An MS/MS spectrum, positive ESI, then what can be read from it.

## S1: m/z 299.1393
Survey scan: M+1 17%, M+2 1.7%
strong (>30%): 134.0596 [C8H8NO+] 226.1053 213.1339 212.1263 57.0696 [C4H9+] 65.0383 [C5H5+] 198.0215 108.0441 [C6H6NO+] 272.1467
medium (5-30%): 71.0854 [C5H11+] 81.0695 [C6H9+] 240.1210 241.1293 83.0850 [C6H11+]
Ion C17H19N2O3+, likely [M+H]+ of C17H18N2O3; structure open. A better scan would help confirm this. Estimated probability 0.75. Elutes at 79 s. Collision energy 35.

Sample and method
Organism or sample type: Homo sapiens
Instrument: Thermo Orbitrap Fusion Lumos Tribrid
Sample metadata: time: day 28 after CAR T infusion; treatment: CD19 CAR T cell therapy; material: bone marrow serum; method: HILIC positive; clinical group: leukemia, short-term responder to CD19 CAR T therapy; sample source: Bone marrow serum
Data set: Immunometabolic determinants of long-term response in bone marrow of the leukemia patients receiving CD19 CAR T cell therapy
